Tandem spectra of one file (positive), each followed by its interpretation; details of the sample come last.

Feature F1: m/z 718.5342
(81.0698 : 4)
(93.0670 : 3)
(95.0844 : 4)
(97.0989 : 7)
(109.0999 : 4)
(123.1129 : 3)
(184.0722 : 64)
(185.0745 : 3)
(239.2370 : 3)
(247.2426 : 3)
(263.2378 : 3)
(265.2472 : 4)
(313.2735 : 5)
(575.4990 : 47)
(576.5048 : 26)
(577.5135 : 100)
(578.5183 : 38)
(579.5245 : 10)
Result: Composition C39H77NO8P+; not identified further. Confidence 0.99. RT 558 s.
Peak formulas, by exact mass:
- 95.0844: C7H11+
- 184.0722: C5H15NO4P+
- 313.2735: C19H37O3+
- 575.4990: C37H67O4+

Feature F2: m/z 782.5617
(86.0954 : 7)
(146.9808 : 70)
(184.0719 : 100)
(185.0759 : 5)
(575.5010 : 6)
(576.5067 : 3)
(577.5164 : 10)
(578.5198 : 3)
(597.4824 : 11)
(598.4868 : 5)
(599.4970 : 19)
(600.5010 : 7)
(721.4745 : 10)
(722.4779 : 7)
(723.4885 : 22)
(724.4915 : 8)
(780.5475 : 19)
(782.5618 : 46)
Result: Ion formula probably C42H82NNaO8P+. Confidence 0.64. RT 595 s.
Peak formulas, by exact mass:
- 86.0954: C5H12N+
- 146.9808: C2H5NaO4P+
- 723.4885: C39H73NaO8P+
- 782.5618: precursor

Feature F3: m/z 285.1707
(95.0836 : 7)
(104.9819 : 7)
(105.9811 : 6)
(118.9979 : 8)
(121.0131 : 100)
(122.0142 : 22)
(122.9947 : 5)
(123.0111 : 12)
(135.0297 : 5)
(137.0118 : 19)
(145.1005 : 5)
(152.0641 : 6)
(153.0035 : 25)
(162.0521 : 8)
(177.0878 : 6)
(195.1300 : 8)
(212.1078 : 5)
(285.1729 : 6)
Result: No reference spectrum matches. Ranked ion formulas (unconfirmed): C15H25O5+ (score 0.10, explains 39%). RT 428 s.

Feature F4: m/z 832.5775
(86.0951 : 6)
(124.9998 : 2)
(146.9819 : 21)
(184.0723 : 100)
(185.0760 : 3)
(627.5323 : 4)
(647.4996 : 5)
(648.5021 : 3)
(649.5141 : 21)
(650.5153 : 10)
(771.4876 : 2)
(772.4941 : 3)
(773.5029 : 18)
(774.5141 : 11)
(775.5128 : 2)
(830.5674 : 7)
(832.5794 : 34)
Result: Ion formula probably C46H84NNaO8P+. Confidence 0.61. RT 524 s.
Peak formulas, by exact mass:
- 146.9819: C2H5NaO4P+
- 773.5029: C43H75NaO8P+
- 774.5141: C43H76NaO8P+•
- 832.5794: precursor

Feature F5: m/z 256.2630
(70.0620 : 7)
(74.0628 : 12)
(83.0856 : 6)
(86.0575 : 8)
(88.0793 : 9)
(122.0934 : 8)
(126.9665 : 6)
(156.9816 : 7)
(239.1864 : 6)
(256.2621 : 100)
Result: Ion formula probably C16H34NO+. RT 496 s.

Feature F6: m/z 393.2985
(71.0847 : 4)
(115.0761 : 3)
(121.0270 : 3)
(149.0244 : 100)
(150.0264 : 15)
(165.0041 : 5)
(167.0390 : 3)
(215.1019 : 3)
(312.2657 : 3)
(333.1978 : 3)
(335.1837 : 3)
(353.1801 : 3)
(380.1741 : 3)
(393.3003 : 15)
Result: Ion formula probably C22H42NaO4+. A better scan would help confirm this. RT 593 s.

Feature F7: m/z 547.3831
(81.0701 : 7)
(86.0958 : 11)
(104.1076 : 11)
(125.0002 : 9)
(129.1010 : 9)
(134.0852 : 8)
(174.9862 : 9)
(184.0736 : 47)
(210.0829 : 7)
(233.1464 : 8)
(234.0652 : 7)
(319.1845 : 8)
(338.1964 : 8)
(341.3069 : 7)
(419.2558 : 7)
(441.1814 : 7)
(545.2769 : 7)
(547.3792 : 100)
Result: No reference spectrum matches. Formula: undetermined. RT 426 s.

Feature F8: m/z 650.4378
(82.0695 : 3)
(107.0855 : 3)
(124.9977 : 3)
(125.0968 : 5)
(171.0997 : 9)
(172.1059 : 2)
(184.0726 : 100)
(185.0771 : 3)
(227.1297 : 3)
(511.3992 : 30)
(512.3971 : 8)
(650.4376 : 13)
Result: Likely formula C33H64NO9P ([M+H]+, ion C33H65NO9P+). Confidence 0.74. RT 481 s.
Peak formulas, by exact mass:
- 125.0968: C8H13O+
- 184.0726: C5H15NO4P+
- 511.3992: C30H55O6+
- 650.4376: precursor

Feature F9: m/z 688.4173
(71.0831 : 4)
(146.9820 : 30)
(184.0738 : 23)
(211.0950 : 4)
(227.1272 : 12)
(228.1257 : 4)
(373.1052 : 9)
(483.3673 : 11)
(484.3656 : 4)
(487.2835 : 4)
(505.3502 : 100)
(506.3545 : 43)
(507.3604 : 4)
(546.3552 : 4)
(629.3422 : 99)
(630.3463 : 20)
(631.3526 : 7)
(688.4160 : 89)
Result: Tentatively the lipid PC 25:1;O2 (C33H64NO10P, [M+Na]+). Confidence 0.65. RT 445 s.
Peak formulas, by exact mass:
- 146.9820: C2H5NaO4P+
- 227.1272: C12H19O4+
- 629.3422: C30H55NaO10P+
- 688.4160: precursor

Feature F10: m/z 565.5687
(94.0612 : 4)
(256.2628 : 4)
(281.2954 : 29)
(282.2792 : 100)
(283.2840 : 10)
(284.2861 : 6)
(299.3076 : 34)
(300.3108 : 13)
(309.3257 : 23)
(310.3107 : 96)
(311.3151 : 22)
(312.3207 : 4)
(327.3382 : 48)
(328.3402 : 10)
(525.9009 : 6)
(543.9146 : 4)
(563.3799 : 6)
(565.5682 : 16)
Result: Likely N-[2-(hexadecanoylamino)ethyl]octadecanamide, CCCCCCCCCCCCCCCCCC(=O)NCCNC(=O)CCCCCCCCCCCCCCC or a close isomer (C36H72N2O2, [M+H]+). Confidence 0.71. RT 625 s.
Chance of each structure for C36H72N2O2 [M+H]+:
- N-[2-(hexadecanoylamino)ethyl]octadecanamide, CCCCCCCCCCCCCCCCCC(=O)NCCNC(=O)CCCCCCCCCCCCCCC: 0.71
- not listed: 0.29
Peak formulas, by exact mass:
- 281.2954: C18H37N2+
- 282.2792: C18H36NO+
- 309.3257: C20H41N2+
- 310.3107: C20H40NO+
- 327.3382: C20H43N2O+
- 565.5682: precursor

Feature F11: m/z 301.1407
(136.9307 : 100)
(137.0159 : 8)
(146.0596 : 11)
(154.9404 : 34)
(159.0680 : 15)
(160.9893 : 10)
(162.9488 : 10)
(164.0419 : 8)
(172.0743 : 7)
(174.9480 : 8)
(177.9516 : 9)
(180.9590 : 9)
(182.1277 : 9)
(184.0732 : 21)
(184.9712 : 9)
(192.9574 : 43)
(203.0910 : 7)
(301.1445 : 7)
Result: Composition C16H22NaO4+; not identified further. This ion alone may not settle the call. RT 435 s.

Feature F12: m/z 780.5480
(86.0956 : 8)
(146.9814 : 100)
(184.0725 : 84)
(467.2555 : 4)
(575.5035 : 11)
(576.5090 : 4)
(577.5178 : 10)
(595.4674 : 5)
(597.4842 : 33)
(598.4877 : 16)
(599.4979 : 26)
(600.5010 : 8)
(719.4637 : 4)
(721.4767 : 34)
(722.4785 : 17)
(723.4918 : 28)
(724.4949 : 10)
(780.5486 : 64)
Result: Likely formula C42H80NO8P ([M+Na]+, ion C42H80NNaO8P+). Confidence 0.72. RT 600 s.
Peak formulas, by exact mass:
- 86.0956: C5H12N+
- 146.9814: C2H5NaO4P+
- 599.4979: C37H68NaO4+
- 721.4767: C39H71NaO8P+
- 723.4918: C39H73NaO8P+
- 780.5486: precursor

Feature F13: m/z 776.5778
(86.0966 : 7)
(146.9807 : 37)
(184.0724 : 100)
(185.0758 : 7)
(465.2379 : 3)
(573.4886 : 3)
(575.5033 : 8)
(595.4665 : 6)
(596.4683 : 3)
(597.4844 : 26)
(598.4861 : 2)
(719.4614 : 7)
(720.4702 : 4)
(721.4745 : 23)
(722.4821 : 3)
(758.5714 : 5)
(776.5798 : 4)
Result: Ion formula probably C42H83NO9P+. Confidence 0.62. RT 535 s.
Peak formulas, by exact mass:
- 86.0966: C5H12N+
- 184.0724: C5H15NO4P+
- 575.5033: C37H67O4+
- 595.4665: C32H68O7P+
- 758.5714: C42H81NO8P+

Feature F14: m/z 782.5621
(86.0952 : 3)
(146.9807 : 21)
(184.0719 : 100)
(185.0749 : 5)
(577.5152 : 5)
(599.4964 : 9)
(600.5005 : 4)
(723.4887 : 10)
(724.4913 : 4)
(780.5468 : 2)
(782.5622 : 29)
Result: Ion formula probably C42H82NNaO8P+. Confidence 0.64. RT 556 s.
Peak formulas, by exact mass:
- 146.9807: C2H5NaO4P+
- 723.4887: C39H73NaO8P+
- 782.5622: precursor

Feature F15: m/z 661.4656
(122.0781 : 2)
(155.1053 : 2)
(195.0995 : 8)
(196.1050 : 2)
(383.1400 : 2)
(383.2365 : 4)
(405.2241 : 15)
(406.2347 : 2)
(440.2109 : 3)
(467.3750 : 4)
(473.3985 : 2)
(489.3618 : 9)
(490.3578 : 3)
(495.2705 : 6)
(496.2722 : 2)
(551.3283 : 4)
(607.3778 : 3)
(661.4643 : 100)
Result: Ion formula probably C37H66NaO8+. A better scan would help confirm this. RT 630 s.

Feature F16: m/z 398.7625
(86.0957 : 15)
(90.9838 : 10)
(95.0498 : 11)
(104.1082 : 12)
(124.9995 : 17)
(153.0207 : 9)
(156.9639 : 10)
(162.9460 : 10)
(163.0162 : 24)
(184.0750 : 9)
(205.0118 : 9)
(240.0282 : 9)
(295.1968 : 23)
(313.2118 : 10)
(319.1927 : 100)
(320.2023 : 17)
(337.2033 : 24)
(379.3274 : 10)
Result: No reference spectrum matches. Formula: undetermined. RT 425 s.

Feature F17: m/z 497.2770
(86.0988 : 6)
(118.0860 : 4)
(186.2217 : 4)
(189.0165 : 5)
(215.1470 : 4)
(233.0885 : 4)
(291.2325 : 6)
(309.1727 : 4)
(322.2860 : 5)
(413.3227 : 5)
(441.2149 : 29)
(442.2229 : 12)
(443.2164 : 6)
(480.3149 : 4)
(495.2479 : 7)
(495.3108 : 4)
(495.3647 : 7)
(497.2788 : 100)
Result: Ion formula probably C24H41N4O5S+. A better scan would help confirm this. Confidence 0.72. RT 606 s.
Chance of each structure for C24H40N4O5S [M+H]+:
- Cc1c(C)c(S(=O)(=O)NC(N)=NCCCC(N)C(=O)OC(C)(C)C)c(C)c2c1OC(C)(C)CC2: 0.35
- Cc1c(C)c(S(=O)(=O)NC(N)=NCCCCNC(=O)OC(C)(C)C)c(C)c2c1OC(C)(C)CC2: 0.04
- not listed: 0.61
Peak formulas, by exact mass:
- 118.0860: C5H12NO2+
- 186.2217: C12H28N+
- 215.1470: C12H23OS+
- 233.0885: C7H13N4O5+
- 291.2325: C19H31O2+
- 441.2149: C20H33N4O5S+
- 442.2229: C20H34N4O5S+•
- 497.2788: precursor

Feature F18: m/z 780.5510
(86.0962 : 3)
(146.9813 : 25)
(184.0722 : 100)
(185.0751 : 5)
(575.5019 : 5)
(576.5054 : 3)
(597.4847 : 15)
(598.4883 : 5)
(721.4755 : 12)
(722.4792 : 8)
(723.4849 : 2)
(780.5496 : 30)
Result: Ion formula probably C42H80NNaO8P+. Confidence 0.62. RT 440 s.
Peak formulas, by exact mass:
- 146.9813: C2H5NaO4P+
- 721.4755: C39H71NaO8P+
- 780.5496: precursor

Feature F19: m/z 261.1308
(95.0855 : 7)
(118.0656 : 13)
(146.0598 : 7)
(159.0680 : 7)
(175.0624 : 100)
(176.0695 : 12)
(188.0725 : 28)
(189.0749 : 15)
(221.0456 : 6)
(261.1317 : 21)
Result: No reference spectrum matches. Formula: undetermined. RT 635 s.

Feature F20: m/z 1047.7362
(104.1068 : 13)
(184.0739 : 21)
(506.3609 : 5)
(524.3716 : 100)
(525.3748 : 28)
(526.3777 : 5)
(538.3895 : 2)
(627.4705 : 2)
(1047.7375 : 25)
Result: Composition C52H109N2O14P2+; not identified further. Much of the strong signal is not assigned to this ion. RT 444 s.

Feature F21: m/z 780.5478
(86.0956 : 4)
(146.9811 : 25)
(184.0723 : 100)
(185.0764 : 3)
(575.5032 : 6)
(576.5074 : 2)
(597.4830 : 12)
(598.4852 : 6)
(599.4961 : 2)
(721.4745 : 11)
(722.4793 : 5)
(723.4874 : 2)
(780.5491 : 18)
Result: Ion formula probably C42H80NNaO8P+. Confidence 0.62. RT 495 s.
Peak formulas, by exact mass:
- 146.9811: C2H5NaO4P+
- 721.4745: C39H71NaO8P+
- 780.5491: precursor

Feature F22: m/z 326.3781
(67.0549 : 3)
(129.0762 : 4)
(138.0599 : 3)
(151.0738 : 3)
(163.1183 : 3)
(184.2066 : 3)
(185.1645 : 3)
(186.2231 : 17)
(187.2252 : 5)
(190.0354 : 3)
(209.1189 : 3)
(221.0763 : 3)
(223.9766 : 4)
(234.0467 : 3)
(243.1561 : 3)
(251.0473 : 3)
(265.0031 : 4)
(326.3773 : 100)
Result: Ion formula probably C22H48N+. RT 625 s.

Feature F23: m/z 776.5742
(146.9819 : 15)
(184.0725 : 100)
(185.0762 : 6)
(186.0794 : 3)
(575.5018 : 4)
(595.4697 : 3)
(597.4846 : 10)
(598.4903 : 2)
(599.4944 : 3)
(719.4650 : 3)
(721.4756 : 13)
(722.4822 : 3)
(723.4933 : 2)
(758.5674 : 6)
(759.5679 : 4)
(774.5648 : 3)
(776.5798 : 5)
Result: Ion formula probably C42H83NO9P+. Confidence 0.62. RT 565 s.
Peak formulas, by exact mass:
- 184.0725: C5H15NO4P+
- 575.5018: C37H67O4+
- 758.5674: C42H81NO8P+
- 776.5798: precursor

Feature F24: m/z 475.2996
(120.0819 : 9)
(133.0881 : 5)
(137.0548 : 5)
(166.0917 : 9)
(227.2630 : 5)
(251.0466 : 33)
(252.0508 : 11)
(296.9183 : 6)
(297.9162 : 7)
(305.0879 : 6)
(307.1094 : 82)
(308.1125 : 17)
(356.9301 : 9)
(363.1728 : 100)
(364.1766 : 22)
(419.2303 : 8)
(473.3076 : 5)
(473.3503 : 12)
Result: Likely formula C28H43O4P ([M+H]+, ion C28H44O4P+). Confidence 0.86. RT 622 s.
Chance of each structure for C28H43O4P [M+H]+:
- bis(2,4-ditert-butylphenyl) hydrogen phosphate, CC(C)(C)c1ccc(OP(=O)(O)Oc2ccc(C(C)(C)C)cc2C(C)(C)C)c(C(C)(C)C)c1: 0.30
- bis(2,6-ditert-butylphenyl) hydrogen phosphate, CC(C)(C)c1cccc(C(C)(C)C)c1OP(=O)(O)Oc1c(C(C)(C)C)cccc1C(C)(C)C: 0.07
- CC(C)(C)CC(C)(C)c1ccc(OP(=O)(O)Oc2ccc(C(C)(C)CC(C)(C)C)cc2)cc1: 0.04
- bis(3,5-ditert-butylphenyl) hydrogen phosphate, CC(C)(C)c1cc(OP(=O)(O)Oc2cc(C(C)(C)C)cc(C(C)(C)C)c2)cc(C(C)(C)C)c1: 0.03
- not listed: 0.56
Peak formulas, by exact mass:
- 251.0466: C12H12O4P+
- 307.1094: C16H20O4P+
- 363.1728: C20H28O4P+

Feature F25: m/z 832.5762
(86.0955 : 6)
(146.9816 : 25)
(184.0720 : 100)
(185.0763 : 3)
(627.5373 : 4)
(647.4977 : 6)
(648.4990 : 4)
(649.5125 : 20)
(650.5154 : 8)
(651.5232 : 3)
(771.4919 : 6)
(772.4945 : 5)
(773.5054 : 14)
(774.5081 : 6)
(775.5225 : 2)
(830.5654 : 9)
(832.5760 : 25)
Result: Ion formula probably C46H82NNaO8P+. The selected precursor is its M+2 isotope peak. Confidence 0.60. RT 580 s.

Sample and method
MS platform: impact
Study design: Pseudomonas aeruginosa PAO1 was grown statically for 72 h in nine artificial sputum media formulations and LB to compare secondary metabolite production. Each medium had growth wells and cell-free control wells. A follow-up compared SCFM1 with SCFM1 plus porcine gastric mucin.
Time: 72 h
Run type: medium control
Setting: static 24-well plate, 37 C
Medium: ASMDM artificial sputum medium
Data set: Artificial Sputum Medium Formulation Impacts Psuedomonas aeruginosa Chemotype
